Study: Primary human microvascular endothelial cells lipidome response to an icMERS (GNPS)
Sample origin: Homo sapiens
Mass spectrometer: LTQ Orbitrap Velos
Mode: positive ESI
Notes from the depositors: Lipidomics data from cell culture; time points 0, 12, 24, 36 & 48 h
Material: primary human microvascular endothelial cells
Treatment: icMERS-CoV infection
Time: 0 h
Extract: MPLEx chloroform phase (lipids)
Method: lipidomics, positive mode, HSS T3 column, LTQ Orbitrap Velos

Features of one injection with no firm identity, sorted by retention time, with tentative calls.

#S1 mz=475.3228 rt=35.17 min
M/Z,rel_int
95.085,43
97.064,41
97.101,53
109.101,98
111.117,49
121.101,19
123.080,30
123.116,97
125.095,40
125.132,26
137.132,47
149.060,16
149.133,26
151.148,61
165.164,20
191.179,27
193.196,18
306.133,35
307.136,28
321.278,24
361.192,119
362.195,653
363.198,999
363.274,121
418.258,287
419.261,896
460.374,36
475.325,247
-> Mass differences fit C4H8 to 419.261. By mass alone: 151.148 C11H19+, 123.116 C9H15+, 109.101 C8H13+, 97.101 C7H13+. No confident formula. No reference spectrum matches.

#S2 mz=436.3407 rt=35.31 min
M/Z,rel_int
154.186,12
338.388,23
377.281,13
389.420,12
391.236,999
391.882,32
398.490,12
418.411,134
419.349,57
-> Ion formula probably C26H46NO4+. A better scan would help confirm this. Much of the strong signal is not assigned to this ion.

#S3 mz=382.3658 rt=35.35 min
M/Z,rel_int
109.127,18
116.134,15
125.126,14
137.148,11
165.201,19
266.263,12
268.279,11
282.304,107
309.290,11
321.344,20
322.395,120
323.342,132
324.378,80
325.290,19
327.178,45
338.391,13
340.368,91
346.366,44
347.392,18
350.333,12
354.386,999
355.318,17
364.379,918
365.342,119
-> Ion formula C24H48NO2+; adduct and structure open. A better scan would help confirm this. Much of the strong signal is not assigned to this ion.

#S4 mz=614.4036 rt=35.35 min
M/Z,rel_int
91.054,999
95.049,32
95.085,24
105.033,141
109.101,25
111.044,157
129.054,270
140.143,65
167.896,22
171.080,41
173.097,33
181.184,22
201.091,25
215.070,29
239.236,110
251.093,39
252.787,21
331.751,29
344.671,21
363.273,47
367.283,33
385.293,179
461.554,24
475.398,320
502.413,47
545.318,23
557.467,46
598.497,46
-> Likely formula C36H52O7 ([M+NH4]+, ion C36H56NO7+). Confidence 0.85.
Assigned peaks: m/z 91.054 C7H7+ | m/z 105.033 C7H5O+ | m/z 111.044 C6H7O2+ | m/z 129.054 C6H9O3+ | m/z 171.080 C12H11O+ | m/z 239.236 C16H31O+ | m/z 363.273 C19H39O6+ | m/z 385.293 C22H41O5+
Structure candidates for C36H52O7 [M+NH4]+, most likely first: CCCCCCCCCCCCCCCC(=O)OCC(O)C1OC(c2ccccc2)OC2COC(c3ccccc3)OC21, p=0.18 | CC(C)CCCCCCCCCCCCC(=O)OCC(O)C1OC(c2ccccc2)OC2COC(c3ccccc3)OC21, p=0.10 | something else, p=0.72

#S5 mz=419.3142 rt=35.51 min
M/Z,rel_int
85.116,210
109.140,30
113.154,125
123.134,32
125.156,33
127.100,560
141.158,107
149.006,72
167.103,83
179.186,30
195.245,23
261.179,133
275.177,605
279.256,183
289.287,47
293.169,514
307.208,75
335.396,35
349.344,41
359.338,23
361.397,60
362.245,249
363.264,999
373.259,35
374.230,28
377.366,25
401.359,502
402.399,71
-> Ion formula probably C26H43O4+. A better scan would help confirm this. Much of the strong signal is not assigned to this ion.

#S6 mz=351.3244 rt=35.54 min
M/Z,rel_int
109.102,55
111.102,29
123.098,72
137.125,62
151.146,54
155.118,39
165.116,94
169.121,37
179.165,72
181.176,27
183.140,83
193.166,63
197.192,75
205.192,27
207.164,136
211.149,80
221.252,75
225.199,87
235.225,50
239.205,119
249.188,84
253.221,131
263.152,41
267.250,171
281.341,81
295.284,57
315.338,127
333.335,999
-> Ion formula C23H43O2+; adduct and structure open. A better scan would help confirm this. Much of the strong signal is not assigned to this ion.

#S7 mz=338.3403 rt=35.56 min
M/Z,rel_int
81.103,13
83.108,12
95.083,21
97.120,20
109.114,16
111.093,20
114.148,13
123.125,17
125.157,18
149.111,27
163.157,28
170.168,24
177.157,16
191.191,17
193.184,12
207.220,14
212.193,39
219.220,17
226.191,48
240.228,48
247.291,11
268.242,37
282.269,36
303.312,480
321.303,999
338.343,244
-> Ion formula C22H44NO+; adduct and structure open. A better scan would help confirm this.

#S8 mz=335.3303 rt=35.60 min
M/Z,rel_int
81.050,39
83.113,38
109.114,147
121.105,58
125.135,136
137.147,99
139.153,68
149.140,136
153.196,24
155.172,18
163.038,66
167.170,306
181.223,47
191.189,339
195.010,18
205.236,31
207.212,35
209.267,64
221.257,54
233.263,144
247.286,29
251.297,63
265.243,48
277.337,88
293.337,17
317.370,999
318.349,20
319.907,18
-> Ion formula probably C23H43O+. A better scan would help confirm this. Much of the strong signal is not assigned to this ion.

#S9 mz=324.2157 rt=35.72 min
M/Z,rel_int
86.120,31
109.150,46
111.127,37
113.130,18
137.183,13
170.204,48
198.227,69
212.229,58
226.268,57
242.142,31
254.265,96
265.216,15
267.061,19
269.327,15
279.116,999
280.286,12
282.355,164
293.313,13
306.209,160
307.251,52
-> Ion formula probably C18H30NO4+.

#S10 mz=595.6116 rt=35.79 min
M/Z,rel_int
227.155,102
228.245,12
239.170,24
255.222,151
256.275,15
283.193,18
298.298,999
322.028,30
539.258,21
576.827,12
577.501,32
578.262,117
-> Ion formula probably C38H79N2O2+.

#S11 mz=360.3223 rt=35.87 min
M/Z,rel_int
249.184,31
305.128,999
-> Ion formula C22H43NNaO+; adduct and structure open. Another ion of the same compound would help confirm this. Much of the strong signal is not assigned to this ion.

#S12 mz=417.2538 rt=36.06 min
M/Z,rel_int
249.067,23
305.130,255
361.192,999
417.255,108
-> Likely formula C25H37O3P ([M+H]+, ion C25H38O3P+). Confidence 0.88.
Assigned peaks: m/z 305.130 C17H22O3P+ | m/z 361.192 C21H30O3P+ (loss of C4H8) | m/z 417.255 C25H38O3P+ precursor
Structure candidates for C25H37O3P [M+H]+, most likely first: CC(C)(C)c1ccc(OP(C)(=O)Oc2ccc(C(C)(C)C)cc2C(C)(C)C)cc1 (in silico), p=0.08 | Cc1ccc(OP(O)Oc2ccc(C(C)(C)C)cc2C(C)(C)C)c(C(C)(C)C)c1, p=0.05 | Cc1cc(C(C)(C)C)ccc1OP(O)Oc1ccc(C(C)(C)C)cc1C(C)(C)C, p=0.04 | something else, p=0.83

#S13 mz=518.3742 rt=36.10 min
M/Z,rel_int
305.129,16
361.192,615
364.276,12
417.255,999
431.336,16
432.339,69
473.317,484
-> Mass differences fit C2H7N to 473.317. Formula candidates: C31H53NO3P+ (score 0.19, explains 96%). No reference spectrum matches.

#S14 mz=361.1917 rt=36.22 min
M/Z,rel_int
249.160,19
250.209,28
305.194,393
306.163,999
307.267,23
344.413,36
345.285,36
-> Ion formula probably C21H30O3P+. A better scan would help confirm this.

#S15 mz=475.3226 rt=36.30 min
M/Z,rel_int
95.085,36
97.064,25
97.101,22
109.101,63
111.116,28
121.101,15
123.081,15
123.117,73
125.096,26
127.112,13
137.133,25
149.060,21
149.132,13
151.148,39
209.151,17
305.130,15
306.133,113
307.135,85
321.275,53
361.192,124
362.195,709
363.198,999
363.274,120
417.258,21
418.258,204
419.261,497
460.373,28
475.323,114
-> Mass differences fit C4H8 to 419.261. By mass alone: 123.117 C9H15+, 109.101 C8H13+. No confident formula. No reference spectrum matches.

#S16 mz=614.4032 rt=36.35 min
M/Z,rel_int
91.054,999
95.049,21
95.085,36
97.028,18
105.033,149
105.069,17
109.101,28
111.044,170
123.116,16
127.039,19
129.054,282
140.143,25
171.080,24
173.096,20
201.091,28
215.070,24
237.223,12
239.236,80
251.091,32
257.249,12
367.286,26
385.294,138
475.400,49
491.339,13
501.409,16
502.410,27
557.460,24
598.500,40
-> Likely formula C36H52O7 ([M+NH4]+, ion C36H56NO7+). Confidence 0.86.
Assigned peaks: m/z 91.054 C7H7+ | m/z 105.033 C7H5O+ | m/z 111.044 C6H7O2+ | m/z 129.054 C6H9O3+ | m/z 239.236 C16H31O+ | m/z 385.294 C22H41O5+
Structure candidates for C36H52O7 [M+NH4]+, most likely first: CCCCCCCCCCCCCCCC(=O)OCC(O)C1OC(c2ccccc2)OC2COC(c3ccccc3)OC21, p=0.18 | CC(C)CCCCCCCCCCCCC(=O)OCC(O)C1OC(c2ccccc2)OC2COC(c3ccccc3)OC21, p=0.10 | something else, p=0.72

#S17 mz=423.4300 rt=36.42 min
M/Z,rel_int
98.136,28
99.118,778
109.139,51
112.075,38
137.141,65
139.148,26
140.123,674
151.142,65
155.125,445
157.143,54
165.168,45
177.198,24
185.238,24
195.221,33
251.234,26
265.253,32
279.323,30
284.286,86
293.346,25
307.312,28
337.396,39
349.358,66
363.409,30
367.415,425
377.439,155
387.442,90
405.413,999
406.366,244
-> Ion formula probably C27H55N2O+. A better scan would help confirm this. Much of the strong signal is not assigned to this ion.

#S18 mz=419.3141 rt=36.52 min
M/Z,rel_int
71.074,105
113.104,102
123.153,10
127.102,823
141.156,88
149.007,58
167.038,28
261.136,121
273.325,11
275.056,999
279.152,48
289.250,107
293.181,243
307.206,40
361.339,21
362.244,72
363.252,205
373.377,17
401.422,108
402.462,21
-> Ion formula probably C26H43O4+. A better scan would help confirm this. Much of the strong signal is not assigned to this ion.

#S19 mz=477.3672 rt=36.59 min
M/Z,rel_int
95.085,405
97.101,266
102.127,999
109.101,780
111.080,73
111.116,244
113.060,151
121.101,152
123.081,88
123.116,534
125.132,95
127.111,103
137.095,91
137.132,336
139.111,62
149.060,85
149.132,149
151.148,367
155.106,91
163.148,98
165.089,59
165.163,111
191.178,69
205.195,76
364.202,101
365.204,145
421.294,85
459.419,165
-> Formula candidates: C28H49N2O4+ (score 0.71, explains 88%). If right, neutral C28H48N2O4, [M+H]+. If C28H49N2O4+: peaks explained: 205.195 C15H25+, 165.163 C12H21+, 163.148 C12H19+, 155.106 C9H15O2+, 151.148 C11H19+, 149.132 C11H17+, 149.060 C9H9O2+, 139.111 C9H15O+, 137.132 C10H17+, 137.095 C9H13O+, 127.111 C8H15O+, 125.132 C9H17+, 123.116 C9H15+, 123.081 C8H11O+, 121.101 C9H13+, 113.060 C6H9O2+, 111.116 C8H15+, 111.080 C7H11O+, 109.101 C8H13+, 102.127 C6H16N+, 97.101 C7H13+, 95.085 C7H11+. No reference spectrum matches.
